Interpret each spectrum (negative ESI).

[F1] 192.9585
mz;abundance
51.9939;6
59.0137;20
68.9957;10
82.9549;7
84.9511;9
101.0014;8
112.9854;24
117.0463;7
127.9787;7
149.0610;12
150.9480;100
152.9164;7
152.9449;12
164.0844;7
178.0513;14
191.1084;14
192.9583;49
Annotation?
Likely inorganic or metal-containing ion. Confidence 0.80. Retention time: 531 s. Collision energy 30.

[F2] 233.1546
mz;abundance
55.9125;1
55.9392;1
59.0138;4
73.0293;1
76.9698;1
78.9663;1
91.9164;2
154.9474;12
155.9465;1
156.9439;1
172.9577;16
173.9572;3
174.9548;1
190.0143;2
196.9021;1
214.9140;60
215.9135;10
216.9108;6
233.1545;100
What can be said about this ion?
Likely inorganic or metal-containing ion. Confidence 0.80. The spectrum may be mixed. Retention time: 533 s. Collision energy 30.

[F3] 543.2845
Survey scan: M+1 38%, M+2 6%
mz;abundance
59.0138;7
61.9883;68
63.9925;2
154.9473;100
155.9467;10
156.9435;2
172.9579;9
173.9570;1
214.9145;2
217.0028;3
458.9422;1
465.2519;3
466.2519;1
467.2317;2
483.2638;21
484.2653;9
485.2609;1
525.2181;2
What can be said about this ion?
Mass differences fit C2H4O2 to 483.2638. Low-mass fragments fit 59.0138 C2H3O2-. No confident formula. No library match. Retention time: 537 s. Collision energy 30.

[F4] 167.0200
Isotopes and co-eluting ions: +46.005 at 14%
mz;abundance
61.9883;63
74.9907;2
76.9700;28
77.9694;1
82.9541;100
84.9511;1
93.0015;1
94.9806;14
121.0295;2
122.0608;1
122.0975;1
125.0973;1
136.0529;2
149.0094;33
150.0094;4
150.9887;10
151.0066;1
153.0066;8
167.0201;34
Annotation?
Probably not a sample metabolite as such: magnesium adduct ion, MgC3H10NO3Cl-. Confidence 0.72. Retention time: 538 s. Collision energy 30.

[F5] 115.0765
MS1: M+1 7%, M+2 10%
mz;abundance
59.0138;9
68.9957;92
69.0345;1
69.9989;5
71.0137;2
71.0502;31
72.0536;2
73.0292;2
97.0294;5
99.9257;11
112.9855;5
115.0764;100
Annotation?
Mass differences fit C4H8 to 59.0138. Ion C6H11O2-, likely [M-H]- of C6H12O2; structure open. Retention time: 539 s. Collision energy 30.

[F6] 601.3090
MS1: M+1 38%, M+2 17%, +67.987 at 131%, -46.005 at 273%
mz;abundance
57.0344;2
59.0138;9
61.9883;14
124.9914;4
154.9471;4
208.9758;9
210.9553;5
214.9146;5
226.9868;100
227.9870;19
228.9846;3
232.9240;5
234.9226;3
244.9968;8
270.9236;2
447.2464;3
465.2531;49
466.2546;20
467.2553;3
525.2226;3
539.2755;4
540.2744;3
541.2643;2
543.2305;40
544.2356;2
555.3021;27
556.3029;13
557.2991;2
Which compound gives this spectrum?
Mass differences fit CH2O2 to 555.3021. Low-mass fragments fit 59.0138 C2H3O2-. No confident formula. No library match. Retention time: 539 s. Collision energy 30.

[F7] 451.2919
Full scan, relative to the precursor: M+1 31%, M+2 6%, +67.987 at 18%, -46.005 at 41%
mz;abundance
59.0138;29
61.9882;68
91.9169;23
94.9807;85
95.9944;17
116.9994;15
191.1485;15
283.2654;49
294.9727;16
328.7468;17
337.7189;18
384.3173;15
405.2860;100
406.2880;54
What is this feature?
Mass differences fit CH2O2 to 405.2860. Low-mass fragments fit 59.0138 C2H3O2-. No confident formula. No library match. Retention time: 541 s. Collision energy 30.

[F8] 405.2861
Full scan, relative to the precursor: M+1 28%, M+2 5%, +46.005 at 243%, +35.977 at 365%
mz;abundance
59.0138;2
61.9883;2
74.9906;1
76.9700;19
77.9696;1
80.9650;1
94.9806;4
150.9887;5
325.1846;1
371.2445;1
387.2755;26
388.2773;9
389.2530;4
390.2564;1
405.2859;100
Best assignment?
Mass differences fit H2O to 387.2755. Low-mass fragments fit 59.0138 C2H3O2-. No confident formula. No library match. Retention time: 541 s. Collision energy 30.

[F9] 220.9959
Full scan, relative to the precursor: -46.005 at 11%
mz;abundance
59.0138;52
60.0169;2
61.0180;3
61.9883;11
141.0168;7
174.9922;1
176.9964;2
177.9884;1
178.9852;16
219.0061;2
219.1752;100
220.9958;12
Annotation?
Mass differences fit C2H2O to 178.9852. Low-mass fragments fit 59.0138 C2H3O2-. No confident formula. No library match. Retention time: 541 s. Collision energy 30.

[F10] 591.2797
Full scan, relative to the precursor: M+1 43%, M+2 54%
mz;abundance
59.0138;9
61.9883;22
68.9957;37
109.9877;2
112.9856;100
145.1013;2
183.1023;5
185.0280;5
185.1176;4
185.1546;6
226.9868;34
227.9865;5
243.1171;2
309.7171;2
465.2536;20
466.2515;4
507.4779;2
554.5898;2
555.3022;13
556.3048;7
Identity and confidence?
Mass differences fit HCl to 555.3022. Low-mass fragments fit 59.0138 C2H3O2-. No confident formula. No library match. Retention time: 542 s. Collision energy 30.

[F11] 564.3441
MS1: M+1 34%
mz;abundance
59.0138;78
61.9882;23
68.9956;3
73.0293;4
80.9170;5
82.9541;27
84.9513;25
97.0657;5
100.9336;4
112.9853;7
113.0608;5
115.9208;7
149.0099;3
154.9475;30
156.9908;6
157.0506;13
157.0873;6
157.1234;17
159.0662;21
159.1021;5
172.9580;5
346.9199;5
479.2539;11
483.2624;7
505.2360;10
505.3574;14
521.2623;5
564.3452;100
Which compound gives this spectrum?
Low-mass fragments fit 159.0662 C7H11O4-, 157.1234 C9H17O2-, 59.0138 C2H3O2-. No confident formula. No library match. Retention time: 542 s. Collision energy 30.

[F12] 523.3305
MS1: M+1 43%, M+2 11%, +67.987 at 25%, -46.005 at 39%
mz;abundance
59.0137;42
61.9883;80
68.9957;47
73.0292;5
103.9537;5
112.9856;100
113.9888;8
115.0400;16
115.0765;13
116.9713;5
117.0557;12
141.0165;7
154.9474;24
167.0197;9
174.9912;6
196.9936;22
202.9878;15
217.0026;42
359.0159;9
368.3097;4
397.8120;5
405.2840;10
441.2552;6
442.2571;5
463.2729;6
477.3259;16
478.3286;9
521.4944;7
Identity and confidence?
Low-mass fragments fit 115.0765 C6H11O2-, 115.0400 C5H7O3-, 59.0137 C2H3O2-. No confident formula. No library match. Retention time: 544 s. Collision energy 30.

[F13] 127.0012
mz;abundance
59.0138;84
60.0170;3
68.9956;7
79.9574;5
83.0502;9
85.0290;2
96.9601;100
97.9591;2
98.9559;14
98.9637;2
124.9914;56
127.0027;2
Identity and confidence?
Low-mass fragments fit 59.0138 C2H3O2-. No confident formula. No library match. Retention time: 544 s. Collision energy 30.

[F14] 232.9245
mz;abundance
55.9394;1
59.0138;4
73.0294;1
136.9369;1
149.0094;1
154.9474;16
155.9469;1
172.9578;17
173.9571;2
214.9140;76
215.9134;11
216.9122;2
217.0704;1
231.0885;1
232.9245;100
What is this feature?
Likely inorganic or metal-containing ion. Confidence 0.80. The spectrum may be mixed. Retention time: 546 s. Collision energy 30.

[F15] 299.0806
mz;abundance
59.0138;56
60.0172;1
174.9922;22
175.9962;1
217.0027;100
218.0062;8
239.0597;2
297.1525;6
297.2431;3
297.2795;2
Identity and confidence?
Tentative formulas, best first: C10H19O8S-, score 0.87. Under C10H19O8S-: fragment formulas: 217.0027 C4H9O8S-, 174.9922 C2H7O7S-, 59.0138 C2H3O2-. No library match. The spectrum may be mixed. Retention time: 546 s. Collision energy 30.

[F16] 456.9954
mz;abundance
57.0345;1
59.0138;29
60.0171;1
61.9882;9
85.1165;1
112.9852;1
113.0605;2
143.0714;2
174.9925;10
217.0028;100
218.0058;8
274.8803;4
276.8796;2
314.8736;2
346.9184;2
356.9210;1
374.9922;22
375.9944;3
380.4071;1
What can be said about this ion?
Likely metal adduct ion. Confidence 0.57. Retention time: 547 s. Collision energy 30.

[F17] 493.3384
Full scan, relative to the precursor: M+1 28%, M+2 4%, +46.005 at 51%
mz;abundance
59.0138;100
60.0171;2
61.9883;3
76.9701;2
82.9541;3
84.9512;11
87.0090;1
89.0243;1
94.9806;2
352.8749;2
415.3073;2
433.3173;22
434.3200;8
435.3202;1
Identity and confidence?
Mass differences fit C2H4O2 to 433.3173. Tentative formulas, best first: C25H49O9-, score 0.88. Under C25H49O9-: peaks explained: 433.3173 C23H45O7-, 59.0138 C2H3O2-. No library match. Retention time: 548 s. Collision energy 30.

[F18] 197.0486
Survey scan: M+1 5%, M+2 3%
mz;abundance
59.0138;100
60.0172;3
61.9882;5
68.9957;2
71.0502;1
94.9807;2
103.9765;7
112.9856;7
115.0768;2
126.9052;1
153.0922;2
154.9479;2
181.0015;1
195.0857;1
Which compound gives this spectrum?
Low-mass fragments fit 59.0138 C2H3O2-. Tentative formulas, best first: C6H13O5S-, score 0.68. Top candidate: [M-H]- of C6H14O5S. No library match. Retention time: 548 s. Collision energy 30.

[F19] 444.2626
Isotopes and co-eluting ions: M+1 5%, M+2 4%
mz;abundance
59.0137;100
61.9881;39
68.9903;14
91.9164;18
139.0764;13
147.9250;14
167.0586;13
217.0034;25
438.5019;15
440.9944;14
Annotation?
Low-mass fragments fit 139.0764 C8H11O2-, 59.0137 C2H3O2-. No confident formula. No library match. Retention time: 548 s. Collision energy 30.

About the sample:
Sample origin: Homo sapiens
Acquired on: Thermo Q Exactive Orbitrap
Study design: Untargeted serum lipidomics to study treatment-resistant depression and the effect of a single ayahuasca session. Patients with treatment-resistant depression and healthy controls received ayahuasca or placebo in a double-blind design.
Material: blood serum
Clinical group: treatment-resistant depression
Sample: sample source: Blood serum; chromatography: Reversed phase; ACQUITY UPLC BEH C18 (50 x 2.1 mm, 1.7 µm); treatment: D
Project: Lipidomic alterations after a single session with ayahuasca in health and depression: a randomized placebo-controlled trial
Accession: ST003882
